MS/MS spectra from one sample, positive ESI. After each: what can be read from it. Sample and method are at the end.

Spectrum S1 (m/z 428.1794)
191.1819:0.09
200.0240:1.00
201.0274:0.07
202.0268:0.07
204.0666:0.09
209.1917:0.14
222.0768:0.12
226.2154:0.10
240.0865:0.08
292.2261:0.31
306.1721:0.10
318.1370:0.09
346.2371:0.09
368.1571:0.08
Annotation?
Candidate ion formulas, none certain: C18H32NNaO7P+ (90% of fragment height). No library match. It comes off at 10.4 min.

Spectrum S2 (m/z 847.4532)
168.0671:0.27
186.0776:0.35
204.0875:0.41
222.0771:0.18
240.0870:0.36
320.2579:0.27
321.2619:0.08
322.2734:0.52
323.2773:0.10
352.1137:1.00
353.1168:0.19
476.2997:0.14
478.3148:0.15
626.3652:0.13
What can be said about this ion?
C39H67N4O16+; most likely C39H66N4O16 as [M+H]+. No structure assigned. Confidence 0.76. It comes off at 11.5 min.
Candidates for C39H66N4O16 [M+H]+, with the chance of each: CC(=O)NC1C(OC2OC(CC(O)C3OC(n4ccc(=O)[nH]c4=O)C(O)C3O)C(O)C(O)C2NC(=O)CCCCCCCCCCCCC(C)C)OC(CO)C(O)C1O, p=44%; something else, p=56%
Peaks: 168.0671: C8H10NO3+; 186.0776: C8H12NO4+; 204.0875: C8H14NO5+; 222.0771: C11H12NO4+; 240.0870: C11H14NO5+

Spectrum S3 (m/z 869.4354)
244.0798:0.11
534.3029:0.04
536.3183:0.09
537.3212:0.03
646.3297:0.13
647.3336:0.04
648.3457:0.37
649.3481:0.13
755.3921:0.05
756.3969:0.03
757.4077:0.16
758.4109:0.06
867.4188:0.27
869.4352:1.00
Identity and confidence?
Best ion formula, uncertain: C39H66N4NaO16+. Likely class: Organooxygen compounds. Confidence 0.60. It comes off at 11.5 min.
Candidates for C39H66N4O16 [M+Na]+, with the chance of each: CC(=O)NC1C(OC2OC(CC(O)C3OC(N4CCC(=O)NC4=O)C(O)C3O)C(O)C(O)C2NC(=O)C=CCCCCCCCCCCC(C)C)OC(CO)C(O)C1O, p=18%; CCCCCCCCCCCCCCCC(=O)NC1C(OC2OC(CO)C(O)C(O)C2NC(C)=O)OC(CC(O)C2OC(n3ccc(O)nc3=O)C(O)C2O)C(O)C1O (in silico), p=3%; something else, p=79%

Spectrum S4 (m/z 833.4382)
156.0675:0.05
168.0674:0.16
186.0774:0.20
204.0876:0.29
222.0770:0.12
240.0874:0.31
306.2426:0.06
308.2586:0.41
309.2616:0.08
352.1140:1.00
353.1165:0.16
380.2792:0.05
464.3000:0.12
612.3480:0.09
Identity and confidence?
Best ion formula, uncertain: C38H65N4O16+. Confidence 0.54. It comes off at 11.0 min.
Peaks: 156.0675: C7H10NO3+; 168.0674: C8H10NO3+; 186.0774: C8H12NO4+; 204.0876: C8H14NO5+; 222.0770: C11H12NO4+; 240.0874: C11H14NO5+

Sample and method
Organism or sample type: Streptomyces
Instrument: Bruker maXis ESI Quadrupole TOF
Extract: methanol, solid phase extraction
Medium: YPM agar
Material: agar culture extract
Tags: Streptomyces, Insect-associated
MassIVE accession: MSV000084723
